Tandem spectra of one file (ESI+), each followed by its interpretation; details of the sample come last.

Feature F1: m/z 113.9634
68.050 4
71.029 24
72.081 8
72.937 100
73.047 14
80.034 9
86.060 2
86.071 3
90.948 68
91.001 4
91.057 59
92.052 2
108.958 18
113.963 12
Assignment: Likely iron adduct ion: FeC2H4NO+. Confidence 0.97. Elutes at 11.5 min.

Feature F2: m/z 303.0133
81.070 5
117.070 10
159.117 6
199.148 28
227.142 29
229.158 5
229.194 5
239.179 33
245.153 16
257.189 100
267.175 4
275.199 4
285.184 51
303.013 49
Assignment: Ion formula C12H9ClN2NaO4+; adduct and structure open. Another ion of the same compound would help confirm this. Some main peaks are unassigned, so the spectrum may be mixed. Elutes at 11.4 min.

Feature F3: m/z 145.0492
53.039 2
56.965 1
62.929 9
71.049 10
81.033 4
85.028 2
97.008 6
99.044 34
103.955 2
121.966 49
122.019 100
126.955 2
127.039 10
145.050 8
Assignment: Ion formula C6H9O4+; adduct and structure open. Some main peaks are unassigned, so the spectrum may be mixed. Elutes at 11.3 min.

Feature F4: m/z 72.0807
53.039 2
55.054 58 C4H7+
56.050 3 C3H6N+
57.058 20
72.081 100 precursor
Assignment: C4H10N+; most likely C4H9N as [M+H]+. No structure assigned. Confidence 0.92. Elutes at 11.4 min.
Structure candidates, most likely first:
- Pyrrolidine, C1CCNC1 as [M+H]+, p=0.19
- 1-amino-2-methylpropan-2-ol, CC(C)(O)CN as [M+H-H2O]+, p=0.05
- none of these, p=0.76

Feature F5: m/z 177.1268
57.070 10 C4H9+
91.054 9 C7H7+
93.070 6 C7H9+
117.070 8 C9H9+
119.086 5 C9H11+
128.950 13
135.080 10 C9H11O+
143.081 8
146.961 11
155.200 4
159.116 6 C12H15+
160.084 10
162.104 15 C11H14O+•
177.127 100 precursor
Assignment: C12H17O+; most likely C12H16O as [M+H]+. No structure assigned. Confidence 0.82. Elutes at 11.5 min.
Structure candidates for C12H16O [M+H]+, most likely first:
- 4-Methyl-1-phenylpentan-2-one, CC(C)CC(=O)Cc1ccccc1, p=0.09
- 1-(4-methylphenyl)pentan-1-one, CCCCC(=O)c1ccc(C)cc1, p=0.05
- Rhubafuran, CC1CC(C)(c2ccccc2)CO1, p=0.05
- none of these, p=0.81

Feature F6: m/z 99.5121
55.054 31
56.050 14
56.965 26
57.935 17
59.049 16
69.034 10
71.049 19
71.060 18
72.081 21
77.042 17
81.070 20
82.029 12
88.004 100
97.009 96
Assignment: Not annotated. Elutes at 11.2 min.

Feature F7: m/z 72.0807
53.039 2
55.054 58 C4H7+
56.050 2
57.058 22
68.045 1
70.065 1
72.081 100 precursor
Assignment: C4H10N+; most likely C4H9N as [M+H]+. No structure assigned. Confidence 0.92. Elutes at 11.3 min.
Structure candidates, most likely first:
- Pyrrolidine, C1CCNC1 as [M+H]+, p=0.19
- 1-amino-2-methylpropan-2-ol, CC(C)(O)CN as [M+H-H2O]+, p=0.05
- none of these, p=0.76

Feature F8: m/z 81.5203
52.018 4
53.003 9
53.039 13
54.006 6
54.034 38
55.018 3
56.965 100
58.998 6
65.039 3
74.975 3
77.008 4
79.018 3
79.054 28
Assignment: Not annotated. Elutes at 11.5 min.

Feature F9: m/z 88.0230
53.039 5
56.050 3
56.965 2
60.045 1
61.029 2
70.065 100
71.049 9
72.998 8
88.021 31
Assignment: Unassigned. Elutes at 11.4 min.

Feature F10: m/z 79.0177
50.015 3
51.023 3
52.031 17
53.003 100 C3HO+
53.039 3
53.998 2
54.010 4
55.018 25
56.965 43
64.018 2
67.510 7
71.013 3
73.028 2
76.515 11
Assignment: Ion formula C5H3O+; adduct and structure open. May be an in-source fragment. Confidence 0.96. Elutes at 11.4 min.

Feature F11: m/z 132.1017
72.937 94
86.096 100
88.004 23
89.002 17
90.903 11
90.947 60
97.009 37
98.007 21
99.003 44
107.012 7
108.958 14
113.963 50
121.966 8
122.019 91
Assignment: C6H14NO2+; most likely C6H13NO2 as [M+H]+. No structure assigned. Some main peaks are unassigned, so the spectrum may be mixed. Elutes at 11.4 min.

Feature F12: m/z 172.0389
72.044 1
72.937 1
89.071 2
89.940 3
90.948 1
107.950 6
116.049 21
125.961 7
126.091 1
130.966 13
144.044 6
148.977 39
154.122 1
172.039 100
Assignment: Ion formula C10H6NO2+; adduct and structure open. Another ion of the same compound would help confirm this. Elutes at 11.2 min.

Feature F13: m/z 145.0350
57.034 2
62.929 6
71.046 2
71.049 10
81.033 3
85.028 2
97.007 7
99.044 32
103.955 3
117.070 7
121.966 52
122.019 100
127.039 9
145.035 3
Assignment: Fragments with one fitting formula: 99.044 C5H7O2+, 71.049 C4H7O+. Elutes at 11.5 min.

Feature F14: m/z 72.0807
53.039 2
55.054 55 C4H7+
56.050 2
57.058 22
60.958 1
72.081 100 precursor
Assignment: C4H10N+; most likely C4H9N as [M+H]+. No structure assigned. Confidence 0.92. Elutes at 11.2 min.
Structure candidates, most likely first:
- Pyrrolidine, C1CCNC1 as [M+H]+, p=0.19
- 1-amino-2-methylpropan-2-ol, CC(C)(O)CN as [M+H-H2O]+, p=0.05
- none of these, p=0.76

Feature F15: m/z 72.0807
53.039 2
55.054 59 C4H7+
56.050 2
57.058 20
72.081 100 precursor
Assignment: C4H10N+; most likely C4H9N as [M+H]+. No structure assigned. Confidence 0.92. Elutes at 11.6 min.
Structure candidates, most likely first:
- Pyrrolidine, C1CCNC1 as [M+H]+, p=0.19
- 1-amino-2-methylpropan-2-ol, CC(C)(O)CN as [M+H-H2O]+, p=0.05
- none of these, p=0.76

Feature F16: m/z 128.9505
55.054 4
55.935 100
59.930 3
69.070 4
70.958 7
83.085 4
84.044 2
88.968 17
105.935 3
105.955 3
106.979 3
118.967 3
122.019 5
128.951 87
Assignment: Likely inorganic or metal-containing ion. Confidence 0.80. Elutes at 11.4 min.

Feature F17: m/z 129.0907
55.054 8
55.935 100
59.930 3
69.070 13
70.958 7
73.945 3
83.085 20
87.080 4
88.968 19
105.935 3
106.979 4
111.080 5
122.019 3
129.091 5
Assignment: C7H13O2+; most likely C7H12O2 as [M+H]+. No structure assigned. Elutes at 11.5 min.

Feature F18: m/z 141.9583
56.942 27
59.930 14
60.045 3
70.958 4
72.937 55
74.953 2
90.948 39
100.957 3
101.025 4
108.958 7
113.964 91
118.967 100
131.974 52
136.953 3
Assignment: Likely inorganic or metal-containing ion. Confidence 0.80. Elutes at 11.2 min.

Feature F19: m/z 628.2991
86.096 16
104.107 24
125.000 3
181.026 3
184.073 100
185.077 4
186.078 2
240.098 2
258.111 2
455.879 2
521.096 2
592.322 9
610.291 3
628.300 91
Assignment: Fragments with one fitting formula: 104.107 C5H14NO+, 86.096 C5H12N+. Elutes at 11.3 min.

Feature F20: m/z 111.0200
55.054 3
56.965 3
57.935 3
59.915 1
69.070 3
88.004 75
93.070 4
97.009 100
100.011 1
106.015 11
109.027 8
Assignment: Best ion formula, uncertain: C4H8KO+. Another ion of the same compound would help confirm this. Some main peaks are unassigned, so the spectrum may be mixed. Elutes at 11.4 min.

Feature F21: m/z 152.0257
52.072 2
63.959 2
97.009 2
107.960 2
110.060 36
117.057 33 C8H7N+•
125.015 10 C7H6Cl+
152.026 100 precursor
Assignment: Ion formula C8H7ClN+; adduct and structure open. Confidence 0.91. Elutes at 11.3 min.
Structure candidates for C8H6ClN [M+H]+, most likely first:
- 6-chloro-1H-indole, Clc1ccc2cc[nH]c2c1, p=0.06
- 5-chloro-1H-indole, Clc1ccc2[nH]ccc2c1, p=0.05
- none of these, p=0.89

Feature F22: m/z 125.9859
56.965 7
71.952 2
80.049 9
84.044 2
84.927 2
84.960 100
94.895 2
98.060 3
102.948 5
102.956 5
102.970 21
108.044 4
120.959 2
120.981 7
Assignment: Likely calcium adduct ion: CaC3H4NO2+. Confidence 0.65. Elutes at 11.5 min.

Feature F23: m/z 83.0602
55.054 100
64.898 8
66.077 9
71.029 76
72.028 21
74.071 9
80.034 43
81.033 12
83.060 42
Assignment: C4H7N2+; most likely C4H6N2 as [M+H]+. No structure assigned. Elutes at 11.3 min.

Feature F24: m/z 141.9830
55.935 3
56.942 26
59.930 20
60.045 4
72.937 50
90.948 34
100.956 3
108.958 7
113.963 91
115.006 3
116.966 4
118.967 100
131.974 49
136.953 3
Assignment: Likely inorganic or metal-containing ion. Confidence 0.80. Elutes at 11.2 min.

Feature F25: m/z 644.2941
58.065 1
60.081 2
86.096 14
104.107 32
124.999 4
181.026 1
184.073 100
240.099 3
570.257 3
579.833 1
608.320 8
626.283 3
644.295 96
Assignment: Formula candidates: C32H48NNaO9P+ 0.51. If right, neutral C32H48NO9P, [M+Na]+. Assuming C32H48NNaO9P+: peaks explained: 104.107 C5H14NO+, 86.096 C5H12N+. Elutes at 11.5 min.

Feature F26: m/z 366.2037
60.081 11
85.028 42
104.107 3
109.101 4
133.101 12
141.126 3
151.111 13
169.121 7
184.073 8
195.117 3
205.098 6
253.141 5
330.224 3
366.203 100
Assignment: Fragments with one fitting formula: 133.101 C10H13+, 109.101 C8H13+, 104.107 C5H14NO+, 85.028 C4H5O2+, 60.081 C3H10N+. Formula candidates: C16H33NO6P+ 0.12. Elutes at 11.5 min.

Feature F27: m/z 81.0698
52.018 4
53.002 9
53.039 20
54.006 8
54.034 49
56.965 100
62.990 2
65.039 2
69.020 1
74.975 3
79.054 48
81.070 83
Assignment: Ion formula C6H9+; adduct and structure open. May be an in-source fragment. Elutes at 11.6 min.

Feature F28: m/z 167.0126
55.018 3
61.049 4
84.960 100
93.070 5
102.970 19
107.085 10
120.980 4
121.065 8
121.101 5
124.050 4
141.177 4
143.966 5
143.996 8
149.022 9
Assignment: Likely inorganic or metal-containing ion. This scan alone may not settle the call. Confidence 0.78. Elutes at 11.3 min.

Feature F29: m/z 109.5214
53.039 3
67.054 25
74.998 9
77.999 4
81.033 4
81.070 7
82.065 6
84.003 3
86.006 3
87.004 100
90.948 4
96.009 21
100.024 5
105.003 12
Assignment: No annotation. Elutes at 11.4 min.

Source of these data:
Species: Homo sapiens
Preparation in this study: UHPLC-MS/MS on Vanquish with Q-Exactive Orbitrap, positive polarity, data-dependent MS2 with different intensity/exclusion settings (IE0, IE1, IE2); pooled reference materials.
Material: plasma
Method: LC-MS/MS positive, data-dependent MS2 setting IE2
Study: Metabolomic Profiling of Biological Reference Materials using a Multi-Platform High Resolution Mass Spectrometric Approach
